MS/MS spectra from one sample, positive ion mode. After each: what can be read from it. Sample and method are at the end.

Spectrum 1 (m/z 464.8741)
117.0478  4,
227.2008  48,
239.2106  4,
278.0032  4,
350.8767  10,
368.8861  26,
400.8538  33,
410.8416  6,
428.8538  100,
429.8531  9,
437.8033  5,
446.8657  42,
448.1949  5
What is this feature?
Reads as inorganic or metal-containing ion. (p = 0.80). Elutes at 428 s.

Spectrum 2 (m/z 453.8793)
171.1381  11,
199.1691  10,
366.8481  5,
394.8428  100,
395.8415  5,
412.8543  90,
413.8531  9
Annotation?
Reads as inorganic or metal-containing ion. (p = 0.80). Elutes at 429 s.

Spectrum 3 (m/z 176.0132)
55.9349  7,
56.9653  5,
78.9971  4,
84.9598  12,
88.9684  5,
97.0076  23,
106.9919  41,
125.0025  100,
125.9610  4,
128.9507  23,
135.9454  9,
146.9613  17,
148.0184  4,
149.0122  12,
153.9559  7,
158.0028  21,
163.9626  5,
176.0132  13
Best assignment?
Likely calcium adduct ion: CaC6H6N3O+. (p = 0.83). Elutes at 431 s.

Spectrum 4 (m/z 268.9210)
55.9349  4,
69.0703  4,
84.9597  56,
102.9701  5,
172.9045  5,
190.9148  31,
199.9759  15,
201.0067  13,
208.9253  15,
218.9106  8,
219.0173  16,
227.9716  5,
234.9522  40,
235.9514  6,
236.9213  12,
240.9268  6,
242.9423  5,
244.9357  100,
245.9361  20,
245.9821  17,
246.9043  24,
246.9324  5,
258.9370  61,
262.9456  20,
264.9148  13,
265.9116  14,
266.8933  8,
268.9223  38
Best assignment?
Reads as inorganic or metal-containing ion. (p = 0.80). Elutes at 432 s.

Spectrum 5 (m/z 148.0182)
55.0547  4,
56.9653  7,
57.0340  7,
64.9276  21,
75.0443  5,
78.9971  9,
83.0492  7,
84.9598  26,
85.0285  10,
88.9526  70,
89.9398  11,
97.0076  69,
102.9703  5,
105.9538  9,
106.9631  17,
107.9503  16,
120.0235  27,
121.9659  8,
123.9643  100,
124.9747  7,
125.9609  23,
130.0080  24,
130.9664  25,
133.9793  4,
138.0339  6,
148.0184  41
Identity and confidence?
Mass differences fit H2O to 130.0080, CO to 120.0235. Fragments with one fitting formula: 85.0285 C4H5O2+, 83.0492 C5H7O+, 57.0340 C3H5O+. No formula scored well. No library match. Elutes at 432 s.

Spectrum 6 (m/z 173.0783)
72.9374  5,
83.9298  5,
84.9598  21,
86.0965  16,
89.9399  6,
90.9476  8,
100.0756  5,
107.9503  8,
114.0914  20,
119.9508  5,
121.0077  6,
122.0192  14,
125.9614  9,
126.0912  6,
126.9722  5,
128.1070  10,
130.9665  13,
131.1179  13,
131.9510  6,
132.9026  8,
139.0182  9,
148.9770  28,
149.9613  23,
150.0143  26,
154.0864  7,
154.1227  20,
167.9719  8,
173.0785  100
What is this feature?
Fragments with one fitting formula: 100.0756 C5H10NO+. No formula scored well. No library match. Elutes at 433 s.

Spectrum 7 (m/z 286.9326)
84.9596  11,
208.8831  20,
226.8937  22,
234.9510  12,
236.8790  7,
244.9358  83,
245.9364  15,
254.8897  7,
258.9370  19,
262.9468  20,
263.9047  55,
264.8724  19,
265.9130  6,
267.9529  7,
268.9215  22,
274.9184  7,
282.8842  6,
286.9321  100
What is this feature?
Reads as inorganic or metal-containing ion. (p = 0.80). Elutes at 433 s.

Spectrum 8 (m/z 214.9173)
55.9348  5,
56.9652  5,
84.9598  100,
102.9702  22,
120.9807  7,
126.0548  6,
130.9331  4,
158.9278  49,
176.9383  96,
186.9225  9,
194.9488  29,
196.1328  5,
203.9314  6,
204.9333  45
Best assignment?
Reads as inorganic or metal-containing ion. (p = 0.80). Elutes at 434 s.

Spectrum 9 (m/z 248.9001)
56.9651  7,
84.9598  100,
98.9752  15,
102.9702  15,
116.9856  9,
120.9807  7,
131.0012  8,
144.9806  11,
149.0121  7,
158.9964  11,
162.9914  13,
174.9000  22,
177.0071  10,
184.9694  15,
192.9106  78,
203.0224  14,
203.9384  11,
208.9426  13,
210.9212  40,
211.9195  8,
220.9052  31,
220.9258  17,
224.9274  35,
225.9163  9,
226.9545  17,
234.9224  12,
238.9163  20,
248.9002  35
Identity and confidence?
Reads as inorganic or metal-containing ion. (p = 0.80). Elutes at 434 s.

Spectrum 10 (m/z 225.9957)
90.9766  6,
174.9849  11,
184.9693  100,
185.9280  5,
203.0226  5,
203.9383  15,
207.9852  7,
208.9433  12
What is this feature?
Reads as inorganic or metal-containing ion. (p = 0.80). Elutes at 435 s.

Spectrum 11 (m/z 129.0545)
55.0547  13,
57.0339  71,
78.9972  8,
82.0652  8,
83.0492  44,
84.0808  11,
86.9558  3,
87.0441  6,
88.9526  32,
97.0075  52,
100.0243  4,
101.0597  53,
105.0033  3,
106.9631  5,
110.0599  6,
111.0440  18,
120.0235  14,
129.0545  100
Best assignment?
Mass differences fit H2O to 111.0440, CO to 101.0597, CH2O2 to 83.0492, C2H2O3 to 55.0547. Fragments with one fitting formula: 111.0440 C6H7O2+, 101.0597 C5H9O2+, 87.0441 C4H7O2+, 83.0492 C5H7O+, 57.0339 C3H5O+, 55.0547 C4H7+. No formula scored well. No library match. Elutes at 436 s.

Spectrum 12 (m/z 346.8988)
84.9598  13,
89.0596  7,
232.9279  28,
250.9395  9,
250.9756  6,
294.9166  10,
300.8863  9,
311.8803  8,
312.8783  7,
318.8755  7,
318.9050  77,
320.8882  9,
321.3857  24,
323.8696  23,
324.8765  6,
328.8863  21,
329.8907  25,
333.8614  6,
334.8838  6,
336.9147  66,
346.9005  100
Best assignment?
Reads as inorganic or metal-containing ion. (p = 0.80). Elutes at 437 s.

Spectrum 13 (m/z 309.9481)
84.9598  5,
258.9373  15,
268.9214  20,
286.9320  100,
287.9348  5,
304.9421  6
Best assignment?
Reads as inorganic or metal-containing ion. (p = 0.80). Elutes at 437 s.

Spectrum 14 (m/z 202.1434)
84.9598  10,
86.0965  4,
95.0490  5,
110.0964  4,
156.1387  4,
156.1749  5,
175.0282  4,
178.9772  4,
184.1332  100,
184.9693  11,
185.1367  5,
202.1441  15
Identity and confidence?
Mass differences fit H2O to 184.1332. Best ion formula, uncertain: C10H20NO3+. (p = 0.88). Elutes at 438 s.

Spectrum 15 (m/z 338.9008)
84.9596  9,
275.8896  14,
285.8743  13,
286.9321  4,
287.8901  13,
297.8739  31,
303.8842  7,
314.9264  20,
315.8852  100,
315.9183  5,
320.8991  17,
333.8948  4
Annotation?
Reads as inorganic or metal-containing ion. (p = 0.80). Elutes at 439 s.

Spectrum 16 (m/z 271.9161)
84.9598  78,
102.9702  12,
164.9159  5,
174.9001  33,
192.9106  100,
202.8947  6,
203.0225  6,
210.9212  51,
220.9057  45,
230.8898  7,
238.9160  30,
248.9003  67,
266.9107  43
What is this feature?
Reads as inorganic or metal-containing ion. (p = 0.80). Elutes at 439 s.

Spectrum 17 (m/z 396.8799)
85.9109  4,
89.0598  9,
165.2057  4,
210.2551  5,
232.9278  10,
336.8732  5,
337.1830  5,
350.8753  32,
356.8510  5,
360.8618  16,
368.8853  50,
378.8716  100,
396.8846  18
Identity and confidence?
Reads as inorganic or metal-containing ion. (p = 0.80). Elutes at 440 s.

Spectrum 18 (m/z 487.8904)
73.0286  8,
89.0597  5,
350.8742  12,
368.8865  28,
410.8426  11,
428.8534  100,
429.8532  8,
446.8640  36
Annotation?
Reads as inorganic or metal-containing ion. (p = 0.80). Elutes at 440 s.

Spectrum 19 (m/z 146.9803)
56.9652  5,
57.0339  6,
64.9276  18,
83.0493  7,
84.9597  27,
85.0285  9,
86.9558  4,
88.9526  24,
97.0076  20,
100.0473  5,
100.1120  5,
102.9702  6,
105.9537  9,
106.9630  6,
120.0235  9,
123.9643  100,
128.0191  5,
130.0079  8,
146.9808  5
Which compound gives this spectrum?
Reads as inorganic or metal-containing ion. This scan alone may not settle the call. (p = 0.78). Elutes at 440 s.

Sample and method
MS platform: Q Exactive
Study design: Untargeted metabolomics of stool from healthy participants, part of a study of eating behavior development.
Run details: method: C18 RP-UHPLC, Q Exactive, positive mode; run type: blank
Dataset: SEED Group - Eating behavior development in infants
